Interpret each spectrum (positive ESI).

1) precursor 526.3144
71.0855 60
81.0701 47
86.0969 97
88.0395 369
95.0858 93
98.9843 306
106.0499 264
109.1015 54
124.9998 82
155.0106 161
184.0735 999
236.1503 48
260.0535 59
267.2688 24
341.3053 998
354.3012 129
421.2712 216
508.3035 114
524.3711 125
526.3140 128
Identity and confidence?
A weak lead: LPS 18:0, C24H48NO9P, [M+H]+. Confidence 0.60. RT = 828 s.
Peak assignments: m/z 71.0855 C5H11+; m/z 81.0701 C6H9+; m/z 86.0969 C5H12N+; m/z 88.0395 C3H6NO2+; m/z 95.0858 C7H11+; m/z 98.9843 H4O4P+; m/z 106.0499 C3H8NO3+; m/z 109.1015 C8H13+; m/z 124.9998 C2H6O4P+; m/z 155.0106 C3H8O5P+; m/z 236.1503 C10H22NO5+; m/z 341.3053 C21H41O3+; m/z 354.3012 C21H40NO3+; m/z 421.2712 C21H42O6P+; m/z 508.3035 C24H47NO8P+ loss of H2O; m/z 526.3140 C24H49NO9P+ (precursor)

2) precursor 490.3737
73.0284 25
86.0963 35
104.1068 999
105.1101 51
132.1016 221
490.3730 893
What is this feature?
Likely LDGCC 16:0, CCCCCCCCCCCCCCCC(=O)OCC(O)COC(OCC[N+](C)(C)C)C(=O)[O-] or a close isomer (C26H51NO7, [M+H]+). Confidence 0.84. RT = 838 s.
Candidates for C26H51NO7 [M+H]+, with the chance of each: LDGCC 16:0, CCCCCCCCCCCCCCCC(=O)OCC(O)COC(OCC[N+](C)(C)C)C(=O)[O-] (84%); other (16%)
Peak assignments: m/z 104.1068 C5H14NO+; m/z 132.1016 C6H14NO2+; m/z 490.3730 C26H52NO7+ (precursor)

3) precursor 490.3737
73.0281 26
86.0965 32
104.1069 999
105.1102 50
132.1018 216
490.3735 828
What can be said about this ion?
Likely LDGCC 16:0, CCCCCCCCCCCCCCCC(=O)OCC(O)COC(OCC[N+](C)(C)C)C(=O)[O-] or a close isomer (C26H51NO7, [M+H]+). Confidence 0.84. RT = 840 s.
Candidates for C26H51NO7 [M+H]+, with the chance of each: LDGCC 16:0, CCCCCCCCCCCCCCCC(=O)OCC(O)COC(OCC[N+](C)(C)C)C(=O)[O-] (84%); other (16%)
Peak assignments: m/z 104.1069 C5H14NO+; m/z 132.1018 C6H14NO2+; m/z 490.3735 C26H52NO7+ (precursor)

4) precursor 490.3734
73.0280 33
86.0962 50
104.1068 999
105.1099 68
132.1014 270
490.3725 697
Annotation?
Likely LDGCC 16:0, CCCCCCCCCCCCCCCC(=O)OCC(O)COC(OCC[N+](C)(C)C)C(=O)[O-] or a close isomer (C26H51NO7, [M+H]+). Confidence 0.84. RT = 841 s.
Candidates for C26H51NO7 [M+H]+, with the chance of each: LDGCC 16:0, CCCCCCCCCCCCCCCC(=O)OCC(O)COC(OCC[N+](C)(C)C)C(=O)[O-] (84%); other (16%)
Peak assignments: m/z 86.0962 C5H12N+; m/z 104.1068 C5H14NO+; m/z 132.1014 C6H14NO2+; m/z 490.3725 C26H52NO7+ (precursor)

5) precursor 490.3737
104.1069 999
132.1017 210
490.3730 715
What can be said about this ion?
Likely LDGCC 16:0, CCCCCCCCCCCCCCCC(=O)OCC(O)COC(OCC[N+](C)(C)C)C(=O)[O-] or a close isomer (C26H51NO7, [M+H]+). Confidence 0.81. RT = 854 s.
Candidates for C26H51NO7 [M+H]+, with the chance of each: LDGCC 16:0, CCCCCCCCCCCCCCCC(=O)OCC(O)COC(OCC[N+](C)(C)C)C(=O)[O-] (81%); other (19%)
Peak assignments: m/z 104.1069 C5H14NO+; m/z 132.1017 C6H14NO2+; m/z 490.3730 C26H52NO7+ (precursor)

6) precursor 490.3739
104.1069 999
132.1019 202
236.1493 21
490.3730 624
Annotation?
Likely LDGCC 16:0, CCCCCCCCCCCCCCCC(=O)OCC(O)COC(OCC[N+](C)(C)C)C(=O)[O-] or a close isomer (C26H51NO7, [M+H]+). Confidence 0.81. RT = 856 s.
Candidates for C26H51NO7 [M+H]+, with the chance of each: LDGCC 16:0, CCCCCCCCCCCCCCCC(=O)OCC(O)COC(OCC[N+](C)(C)C)C(=O)[O-] (81%); other (19%)
Peak assignments: m/z 104.1069 C5H14NO+; m/z 132.1019 C6H14NO2+; m/z 490.3730 C26H52NO7+ (precursor)

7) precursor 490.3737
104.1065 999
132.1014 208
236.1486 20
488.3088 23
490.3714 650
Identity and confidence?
Likely LDGCC 16:0, CCCCCCCCCCCCCCCC(=O)OCC(O)COC(OCC[N+](C)(C)C)C(=O)[O-] or a close isomer (C26H51NO7, [M+H]+). Confidence 0.81. RT = 857 s.
Candidates for C26H51NO7 [M+H]+, with the chance of each: LDGCC 16:0, CCCCCCCCCCCCCCCC(=O)OCC(O)COC(OCC[N+](C)(C)C)C(=O)[O-] (81%); other (19%)
Peak assignments: m/z 104.1065 C5H14NO+; m/z 132.1014 C6H14NO2+; m/z 490.3714 C26H52NO7+ (precursor)

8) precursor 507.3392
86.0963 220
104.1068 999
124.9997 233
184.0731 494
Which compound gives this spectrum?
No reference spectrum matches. No formula scored well. Low-mass fragments fit 104.1068 C5H14NO+, 86.0963 C5H12N+. Often a marker: 104.1068 (choline); isomers are possible. RT = 860 s

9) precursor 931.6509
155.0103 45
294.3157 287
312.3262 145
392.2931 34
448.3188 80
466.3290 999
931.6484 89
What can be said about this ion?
Ion formula probably C46H97N2O12P2+. Confidence 0.80. RT = 867 s.
Peak assignments: m/z 155.0103 C3H8O5P+; m/z 294.3157 C20H40N+; m/z 312.3262 C20H42NO+; m/z 931.6484 C46H97N2O12P2+ (precursor)

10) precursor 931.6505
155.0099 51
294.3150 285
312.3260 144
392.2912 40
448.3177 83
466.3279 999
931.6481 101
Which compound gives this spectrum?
Ion formula probably C46H97N2O12P2+. Confidence 0.80. RT = 871 s.
Peak assignments: m/z 155.0099 C3H8O5P+; m/z 294.3150 C20H40N+; m/z 312.3260 C20H42NO+; m/z 448.3177 C23H47NO5P+; m/z 466.3279 C23H49NO6P+; m/z 931.6481 C46H97N2O12P2+ (precursor)

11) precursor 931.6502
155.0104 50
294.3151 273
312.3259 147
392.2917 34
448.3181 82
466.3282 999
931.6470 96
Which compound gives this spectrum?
Ion formula probably C46H97N2O12P2+. Confidence 0.80. RT = 873 s.
Peak assignments: m/z 155.0104 C3H8O5P+; m/z 294.3151 C20H40N+; m/z 312.3259 C20H42NO+; m/z 466.3282 C23H49NO6P+; m/z 931.6470 C46H97N2O12P2+ (precursor)

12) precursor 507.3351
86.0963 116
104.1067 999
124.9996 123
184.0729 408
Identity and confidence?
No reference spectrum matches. No formula scored well. Low-mass fragments fit 104.1067 C5H14NO+, 86.0963 C5H12N+. Often a marker: 104.1067 (choline); isomers are possible. RT = 877 s

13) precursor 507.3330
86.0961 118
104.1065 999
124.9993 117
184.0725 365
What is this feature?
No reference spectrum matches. No formula scored well. Low-mass fragments fit 104.1065 C5H14NO+, 86.0961 C5H12N+. Often a marker: 104.1065 (choline); isomers are possible. RT = 879 s

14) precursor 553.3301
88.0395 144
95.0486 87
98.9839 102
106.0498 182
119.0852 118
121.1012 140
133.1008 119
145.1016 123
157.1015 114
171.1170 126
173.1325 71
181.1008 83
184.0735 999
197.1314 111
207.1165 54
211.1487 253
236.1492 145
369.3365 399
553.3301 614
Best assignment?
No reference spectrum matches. Ranked ion formulas (unconfirmed): C29H49N2O6S+, score 0.14. Low-mass fragments fit 173.1325 C13H17+, 171.1170 C13H15+, 157.1015 C12H13+, 145.1016 C11H13+, 133.1008 C10H13+, 121.1012 C9H13+, 119.0852 C9H11+, 106.0498 C3H8NO3+, 88.0395 C3H6NO2+. RT = 908 s

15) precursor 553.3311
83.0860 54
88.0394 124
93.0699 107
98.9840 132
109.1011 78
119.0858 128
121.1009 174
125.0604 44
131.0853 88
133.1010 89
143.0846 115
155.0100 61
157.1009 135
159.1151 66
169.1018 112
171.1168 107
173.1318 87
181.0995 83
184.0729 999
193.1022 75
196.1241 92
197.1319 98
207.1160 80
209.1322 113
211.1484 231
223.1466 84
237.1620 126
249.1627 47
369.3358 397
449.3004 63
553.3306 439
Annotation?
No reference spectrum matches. No formula scored well. Low-mass fragments fit 173.1318 C13H17+, 171.1168 C13H15+, 169.1018 C13H13+, 157.1009 C12H13+, 143.0846 C11H11+, 133.1010 C10H13+, 131.0853 C10H11+, 121.1009 C9H13+, 119.0858 C9H11+, 109.1011 C8H13+, 93.0699 C7H9+, 88.0394 C3H6NO2+, 83.0860 C6H11+. RT = 910 s

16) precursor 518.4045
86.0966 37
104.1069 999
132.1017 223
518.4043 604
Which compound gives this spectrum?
Tentatively LDGCC 18:0, CCCCCCCCCCCCCCCCCC(=O)OCC(O)COC(OCC[N+](C)(C)C)C(=O)[O-] or a related isomer (C28H55NO7, [M+H]+). Confidence 0.61. RT = 913 s.
Candidates for C28H55NO7 [M+H]+, with the chance of each: LDGCC 18:0, CCCCCCCCCCCCCCCCCC(=O)OCC(O)COC(OCC[N+](C)(C)C)C(=O)[O-] (61%); other (39%)
Peak assignments: m/z 104.1069 C5H14NO+; m/z 132.1017 C6H14NO2+; m/z 518.4043 C28H56NO7+ (precursor)

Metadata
Sample origin: Orbicella faveolata
MS platform: impact II
Preparation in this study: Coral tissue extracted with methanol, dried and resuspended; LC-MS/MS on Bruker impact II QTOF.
Health: healthy (SCTLD absent)
Setting: ECA
Time: Fall
Material: coral tissue extract
Treatment: amoxicillin and epoxy
Study: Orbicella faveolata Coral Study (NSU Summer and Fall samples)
